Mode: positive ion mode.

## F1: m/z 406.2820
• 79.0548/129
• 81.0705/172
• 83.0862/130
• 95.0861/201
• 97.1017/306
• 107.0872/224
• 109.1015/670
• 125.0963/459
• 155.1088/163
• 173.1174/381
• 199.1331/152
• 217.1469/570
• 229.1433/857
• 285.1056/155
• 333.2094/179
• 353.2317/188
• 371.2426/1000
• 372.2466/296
By mass alone: 173.1174 C9H17O3+, 109.1015 C8H13+, 97.1017 C7H13+, 95.0861 C7H11+, 83.0862 C6H11+, 81.0705 C6H9+, 79.0548 C6H7+. RT = 248 s

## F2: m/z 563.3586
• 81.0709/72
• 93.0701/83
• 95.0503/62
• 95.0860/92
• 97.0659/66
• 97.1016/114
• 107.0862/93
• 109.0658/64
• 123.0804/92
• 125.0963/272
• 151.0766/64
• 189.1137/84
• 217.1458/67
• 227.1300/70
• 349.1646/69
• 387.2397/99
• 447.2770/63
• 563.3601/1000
By mass alone: 107.0862 C8H11+, 97.1016 C7H13+, 95.0860 C7H11+, 93.0701 C7H9+. RT = 248 s

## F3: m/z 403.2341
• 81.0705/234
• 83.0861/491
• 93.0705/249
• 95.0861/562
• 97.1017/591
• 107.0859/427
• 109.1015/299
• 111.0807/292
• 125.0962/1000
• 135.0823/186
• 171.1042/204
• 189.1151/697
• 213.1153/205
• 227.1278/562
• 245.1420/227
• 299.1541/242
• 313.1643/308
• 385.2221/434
Best ion formula, uncertain: C20H35O8+. This scan alone may not settle the call. RT = 248 s.
Peak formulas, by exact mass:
81.0705 C6H9+
83.0861 C6H11+
93.0705 C7H9+
95.0861 C7H11+
97.1017 C7H13+
107.0859 C8H11+
109.1015 C8H13+
111.0807 C7H11O+
227.1278 C12H19O4+
313.1643 C16H25O6+
385.2221 C20H33O7+

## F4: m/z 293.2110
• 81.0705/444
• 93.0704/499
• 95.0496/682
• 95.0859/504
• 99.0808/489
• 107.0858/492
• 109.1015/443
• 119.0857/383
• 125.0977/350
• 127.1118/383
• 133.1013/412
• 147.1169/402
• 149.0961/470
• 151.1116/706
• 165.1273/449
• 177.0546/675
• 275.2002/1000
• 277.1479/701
Mass differences fit H2O to 275.2002. By mass alone: 149.0961 C10H13O+, 147.1169 C11H15+, 133.1013 C10H13+, 127.1118 C8H15O+, 119.0857 C9H11+, 109.1015 C8H13+, 107.0858 C8H11+, 99.0808 C6H11O+, 95.0859 C7H11+, 95.0496 C6H7O+, 93.0704 C7H9+, 81.0705 C6H9+. RT = 253 s

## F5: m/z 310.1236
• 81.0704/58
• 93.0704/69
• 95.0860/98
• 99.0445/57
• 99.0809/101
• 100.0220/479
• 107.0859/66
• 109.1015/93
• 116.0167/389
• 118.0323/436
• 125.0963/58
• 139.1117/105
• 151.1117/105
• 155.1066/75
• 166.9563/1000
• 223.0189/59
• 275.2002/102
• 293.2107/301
By mass alone: 109.1015 C8H13+, 107.0859 C8H11+, 99.0809 C6H11O+, 99.0445 C5H7O2+, 95.0860 C7H11+, 93.0704 C7H9+, 81.0704 C6H9+. RT = 250 s

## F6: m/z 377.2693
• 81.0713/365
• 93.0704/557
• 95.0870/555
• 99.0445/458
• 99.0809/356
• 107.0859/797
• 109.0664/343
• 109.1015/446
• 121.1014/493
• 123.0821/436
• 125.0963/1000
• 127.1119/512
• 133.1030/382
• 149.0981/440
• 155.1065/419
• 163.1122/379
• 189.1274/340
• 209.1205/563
By mass alone: 163.1122 C11H15O+, 127.1119 C8H15O+, 109.1015 C8H13+, 107.0859 C8H11+, 99.0809 C6H11O+, 99.0445 C5H7O2+, 93.0704 C7H9+. RT = 253 s

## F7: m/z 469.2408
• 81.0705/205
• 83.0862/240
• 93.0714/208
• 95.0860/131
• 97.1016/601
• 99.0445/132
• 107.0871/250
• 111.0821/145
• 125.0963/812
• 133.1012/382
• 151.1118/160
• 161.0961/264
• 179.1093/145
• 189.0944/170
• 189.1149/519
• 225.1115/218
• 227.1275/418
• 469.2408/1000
By mass alone: 133.1012 C10H13+, 99.0445 C5H7O2+, 97.1016 C7H13+, 95.0860 C7H11+, 83.0862 C6H11+, 81.0705 C6H9+. RT = 252 s

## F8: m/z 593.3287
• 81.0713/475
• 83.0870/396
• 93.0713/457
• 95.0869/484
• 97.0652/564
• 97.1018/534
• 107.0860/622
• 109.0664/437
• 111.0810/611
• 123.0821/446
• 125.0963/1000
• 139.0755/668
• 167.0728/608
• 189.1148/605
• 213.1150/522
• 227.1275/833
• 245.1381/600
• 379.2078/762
By mass alone: 111.0810 C7H11O+, 107.0860 C8H11+, 97.1018 C7H13+, 97.0652 C6H9O+. RT = 251 s

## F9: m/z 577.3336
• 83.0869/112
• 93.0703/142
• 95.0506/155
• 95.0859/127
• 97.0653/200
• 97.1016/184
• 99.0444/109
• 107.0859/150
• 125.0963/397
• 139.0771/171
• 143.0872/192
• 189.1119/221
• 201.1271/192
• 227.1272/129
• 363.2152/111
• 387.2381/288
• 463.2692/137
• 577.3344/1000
By mass alone: 107.0859 C8H11+, 99.0444 C5H7O2+, 97.1016 C7H13+, 97.0653 C6H9O+, 95.0859 C7H11+, 93.0703 C7H9+. RT = 253 s

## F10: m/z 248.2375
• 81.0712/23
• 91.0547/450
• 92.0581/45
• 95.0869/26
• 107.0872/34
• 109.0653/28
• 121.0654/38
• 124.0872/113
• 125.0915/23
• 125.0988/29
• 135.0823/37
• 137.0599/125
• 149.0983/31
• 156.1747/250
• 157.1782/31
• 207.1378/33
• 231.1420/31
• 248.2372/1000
Tentatively Benzyl-dimethyl-octylammonium, CCCCCCCC[N+](C)(C)Cc1ccccc1 (C17H30N, [M]+). Class: Benzene and substituted derivatives. This scan alone may not settle the call. RT = 250 s.
Peak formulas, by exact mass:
91.0547 C7H7+
156.1747 C10H22N+
248.2372 precursor
Candidates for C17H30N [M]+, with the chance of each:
Benzyl-dimethyl-octylammonium, CCCCCCCC[N+](C)(C)Cc1ccccc1: 59%
other: 41%

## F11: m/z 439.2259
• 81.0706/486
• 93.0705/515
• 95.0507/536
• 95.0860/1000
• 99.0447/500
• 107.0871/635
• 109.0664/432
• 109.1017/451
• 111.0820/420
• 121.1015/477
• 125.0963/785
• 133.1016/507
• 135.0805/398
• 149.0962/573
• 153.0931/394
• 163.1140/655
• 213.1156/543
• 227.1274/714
By mass alone: 149.0962 C10H13O+, 133.1016 C10H13+, 109.1017 C8H13+, 99.0447 C5H7O2+, 95.0860 C7H11+, 93.0705 C7H9+, 81.0706 C6H9+. RT = 251 s

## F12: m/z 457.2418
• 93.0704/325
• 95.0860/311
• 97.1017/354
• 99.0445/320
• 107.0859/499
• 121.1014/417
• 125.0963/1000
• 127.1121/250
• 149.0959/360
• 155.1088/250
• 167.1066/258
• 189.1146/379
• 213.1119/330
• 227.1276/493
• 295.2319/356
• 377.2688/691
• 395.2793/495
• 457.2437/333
Best ion formula, uncertain: C23H37O9+. This ion alone may not settle the call. RT = 251 s.
Peak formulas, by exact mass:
93.0704 C7H9+
95.0860 C7H11+
97.1017 C7H13+
99.0445 C5H7O2+
107.0859 C8H11+
127.1121 C8H15O+
149.0959 C10H13O+
167.1066 C10H15O2+
213.1119 C11H17O4+
227.1276 C12H19O4+
457.2437 precursor

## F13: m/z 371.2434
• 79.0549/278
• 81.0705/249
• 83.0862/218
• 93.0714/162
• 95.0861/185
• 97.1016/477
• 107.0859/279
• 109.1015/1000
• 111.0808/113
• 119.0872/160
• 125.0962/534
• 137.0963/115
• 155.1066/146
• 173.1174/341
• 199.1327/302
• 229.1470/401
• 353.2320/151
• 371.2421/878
Best ion formula, uncertain: C20H35O6+. This scan alone may not settle the call. RT = 253 s.
Peak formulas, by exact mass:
79.0549 C6H7+
81.0705 C6H9+
83.0862 C6H11+
95.0861 C7H11+
97.1016 C7H13+
107.0859 C8H11+
109.1015 C8H13+
111.0808 C7H11O+
137.0963 C9H13O+
155.1066 C9H15O2+
173.1174 C9H17O3+
199.1327 C11H19O3+
353.2320 C20H33O5+
371.2421 precursor

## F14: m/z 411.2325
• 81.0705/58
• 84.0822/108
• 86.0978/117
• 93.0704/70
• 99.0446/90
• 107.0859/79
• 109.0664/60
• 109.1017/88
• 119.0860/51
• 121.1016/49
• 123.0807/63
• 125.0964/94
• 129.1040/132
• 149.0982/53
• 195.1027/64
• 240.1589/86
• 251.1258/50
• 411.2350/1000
By mass alone: 119.0860 C9H11+, 109.1017 C8H13+, 107.0859 C8H11+, 99.0446 C5H7O2+, 93.0704 C7H9+, 81.0705 C6H9+. RT = 249 s

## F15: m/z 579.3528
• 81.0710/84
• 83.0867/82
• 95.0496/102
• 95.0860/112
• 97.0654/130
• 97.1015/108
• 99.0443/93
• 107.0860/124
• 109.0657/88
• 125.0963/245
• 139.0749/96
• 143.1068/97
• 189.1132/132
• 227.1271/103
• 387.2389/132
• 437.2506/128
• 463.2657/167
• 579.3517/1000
Best ion formula, uncertain: C32H51O9+. This scan alone may not settle the call. RT = 253 s.
Peak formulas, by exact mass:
81.0710 C6H9+
95.0496 C6H7O+
95.0860 C7H11+
97.0654 C6H9O+
97.1015 C7H13+
99.0443 C5H7O2+
107.0860 C8H11+
109.0657 C7H9O+
139.0749 C8H11O2+
143.1068 C8H15O2+
189.1132 C9H17O4+
227.1271 C12H19O4+
387.2389 C20H35O7+
579.3517 precursor

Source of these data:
Listed for the study as a whole: Homo sapiens, environmental samples
MS platform: Orbitrap (Q-Exactive)
Study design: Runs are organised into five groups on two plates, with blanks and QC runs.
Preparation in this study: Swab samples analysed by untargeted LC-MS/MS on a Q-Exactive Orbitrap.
Sample metadata: material: swab
